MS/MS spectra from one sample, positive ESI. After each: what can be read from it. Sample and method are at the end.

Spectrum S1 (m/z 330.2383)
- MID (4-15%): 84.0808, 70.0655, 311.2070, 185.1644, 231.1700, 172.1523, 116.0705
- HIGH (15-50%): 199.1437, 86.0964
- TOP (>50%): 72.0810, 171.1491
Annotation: Likely formula C16H31N3O4 ([M+H]+, ion C16H32N3O4+). Estimated probability 0.97. Elutes at 2.2 min.
Chance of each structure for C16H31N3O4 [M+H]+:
  Val-Val-Leu, CC(C)CC(NC(=O)C(NC(=O)C(N)C(C)C)C(C)C)C(=O)O 0.29
  Val-Val-Ile, CCC(C)C(NC(=O)C(NC(=O)C(N)C(C)C)C(C)C)C(=O)O 0.18
  other 0.53
Peaks:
  231.1700 C11H23N2O3+
  199.1437 C10H19N2O2+
  185.1644 C10H21N2O+
  171.1491 C9H19N2O+
  116.0705 C5H10NO2+
  86.0964 C5H12N+
  84.0808 C5H10N+
  72.0810 C4H10N+
  70.0655 C4H8N+

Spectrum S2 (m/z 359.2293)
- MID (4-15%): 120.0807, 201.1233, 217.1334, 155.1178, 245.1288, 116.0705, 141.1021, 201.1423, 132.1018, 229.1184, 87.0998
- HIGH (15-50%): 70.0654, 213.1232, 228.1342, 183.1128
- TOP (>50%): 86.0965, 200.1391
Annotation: Tentatively Asn-Leu-Ile, CCC(C)C(NC(=O)C(CC(C)C)NC(=O)C(N)CC(N)=O)C(=O)O or a related isomer (C16H30N4O5, [M+H]+). Likely class: Polypeptides. Estimated probability 0.52. Elutes at 2.2 min.
Peaks:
  245.1288 C14H17N2O2+
  229.1184 C10H17N2O4+
  228.1342 C10H18N3O3+
  217.1334 C13H17N2O+
  213.1232 C10H17N2O3+
  201.1233 C9H17N2O3+
  200.1391 C9H18N3O2+
  183.1128 C9H15N2O2+
  155.1178 C8H15N2O+
  141.1021 C7H13N2O+
  132.1018 C6H14NO2+
  120.0807 C8H10N+
  116.0705 C5H10NO2+
  86.0965 C5H12N+
  70.0654 C4H8N+

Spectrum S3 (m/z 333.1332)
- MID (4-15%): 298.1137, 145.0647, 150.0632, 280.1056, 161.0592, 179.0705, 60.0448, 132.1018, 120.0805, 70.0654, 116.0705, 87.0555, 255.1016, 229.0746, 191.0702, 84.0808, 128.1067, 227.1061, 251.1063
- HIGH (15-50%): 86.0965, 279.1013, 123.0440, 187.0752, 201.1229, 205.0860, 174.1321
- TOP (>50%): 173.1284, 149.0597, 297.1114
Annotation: Mass differences fit 2 H2O to 297.1114, 3 H2O to 279.1013, C6H10O4 to 187.0752. By mass alone: 120.0805 C8H10N+, 116.0705 C5H10NO2+, 87.0555 C3H7N2O+, 86.0965 C5H12N+, 70.0654 C4H8N+, 60.0448 C2H6NO+. No formula scored well. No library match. Elutes at 2.2 min.

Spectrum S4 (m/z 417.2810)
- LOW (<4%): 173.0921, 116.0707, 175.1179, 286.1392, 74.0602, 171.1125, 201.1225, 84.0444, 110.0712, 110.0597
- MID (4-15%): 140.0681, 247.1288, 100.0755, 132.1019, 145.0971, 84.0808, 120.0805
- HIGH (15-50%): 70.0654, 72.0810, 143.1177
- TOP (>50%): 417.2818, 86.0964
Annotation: By mass alone: 120.0805 C8H10N+, 116.0707 C5H10NO2+, 86.0964 C5H12N+, 84.0808 C5H10N+, 84.0444 C4H6NO+, 74.0602 C3H8NO+, 72.0810 C4H10N+, 70.0654 C4H8N+. No formula scored well. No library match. Elutes at 2.4 min.

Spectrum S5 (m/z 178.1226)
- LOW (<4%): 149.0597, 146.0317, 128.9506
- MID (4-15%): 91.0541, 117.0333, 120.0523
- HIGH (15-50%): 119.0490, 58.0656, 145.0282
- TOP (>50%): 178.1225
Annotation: Likely formula C11H16NO ([M]+, ion C11H16NO+). This scan alone may not settle the call. Estimated probability 0.77. Elutes at 2.5 min.
Chance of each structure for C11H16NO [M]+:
  (3-formylphenyl)methyl-trimethylazanium, C[N+](C)(C)Cc1cccc(C=O)c1 0.23
  trimethyl(phenacyl)azanium, C[N+](C)(C)CC(=O)c1ccccc1 0.13
  (2-formylphenyl)methyl-trimethylazanium, C[N+](C)(C)Cc1ccccc1C=O 0.08
  (4-formylphenyl)methyl-trimethylazanium, C[N+](C)(C)Cc1ccc(C=O)cc1 0.03
  other 0.53
Peaks:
  178.1225 precursor
  119.0490 C8H7O+
  91.0541 C7H7+
  58.0656 C3H8N+

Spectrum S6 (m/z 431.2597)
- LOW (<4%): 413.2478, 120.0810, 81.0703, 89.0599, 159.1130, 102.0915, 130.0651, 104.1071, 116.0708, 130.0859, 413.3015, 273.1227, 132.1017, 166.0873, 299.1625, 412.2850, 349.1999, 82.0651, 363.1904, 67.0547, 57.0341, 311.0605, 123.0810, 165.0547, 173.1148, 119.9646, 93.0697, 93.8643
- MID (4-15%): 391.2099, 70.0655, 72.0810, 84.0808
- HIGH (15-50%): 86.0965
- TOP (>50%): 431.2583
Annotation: Mass differences fit H2O to 413.2478. By mass alone: 130.0651 C9H8N+, 123.0810 C8H11O+, 120.0810 C8H10N+, 116.0708 C5H10NO2+, 104.1071 C5H14NO+, 89.0599 C4H9O2+, 86.0965 C5H12N+, 84.0808 C5H10N+, 82.0651 C5H8N+, 81.0703 C6H9+, 72.0810 C4H10N+, 70.0655 C4H8N+, 67.0547 C5H7+, 57.0341 C3H5O+. No formula scored well. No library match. Elutes at 2.7 min.

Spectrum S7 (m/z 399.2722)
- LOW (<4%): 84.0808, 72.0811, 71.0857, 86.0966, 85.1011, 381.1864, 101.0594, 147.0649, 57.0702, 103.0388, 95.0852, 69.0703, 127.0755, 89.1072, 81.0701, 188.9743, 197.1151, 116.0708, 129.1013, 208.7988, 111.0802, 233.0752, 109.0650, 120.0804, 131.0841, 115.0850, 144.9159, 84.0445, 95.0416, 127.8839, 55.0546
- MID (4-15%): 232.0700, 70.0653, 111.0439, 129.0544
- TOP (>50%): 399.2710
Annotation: By mass alone: 120.0804 C8H10N+, 116.0708 C5H10NO2+, 103.0388 C4H7O3+, 95.0852 C7H11+, 89.1072 C4H13N2+, 86.0966 C5H12N+, 85.1011 C6H13+, 84.0808 C5H10N+, 84.0445 C4H6NO+, 81.0701 C6H9+, 72.0811 C4H10N+, 71.0857 C5H11+, 70.0653 C4H8N+, 69.0703 C5H9+, 57.0702 C4H9+, 55.0546 C4H7+. No formula scored well. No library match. Elutes at 2.7 min.

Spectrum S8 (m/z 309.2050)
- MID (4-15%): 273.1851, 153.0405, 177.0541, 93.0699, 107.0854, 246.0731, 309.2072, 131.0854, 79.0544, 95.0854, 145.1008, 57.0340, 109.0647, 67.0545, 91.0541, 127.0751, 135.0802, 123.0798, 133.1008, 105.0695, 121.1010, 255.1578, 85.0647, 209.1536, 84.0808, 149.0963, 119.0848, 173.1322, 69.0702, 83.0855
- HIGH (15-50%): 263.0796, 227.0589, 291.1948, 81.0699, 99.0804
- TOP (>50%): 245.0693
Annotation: Composition C18H29O4+; not identified further. Some main peaks are unassigned, so the spectrum may be mixed. Elutes at 2.7 min.

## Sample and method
Source: Mus musculus
MS platform: Q Exactive
Material: feces
Method: C18 UHPLC, Q Exactive, positive mode
Strain: C57BL/6N
Project: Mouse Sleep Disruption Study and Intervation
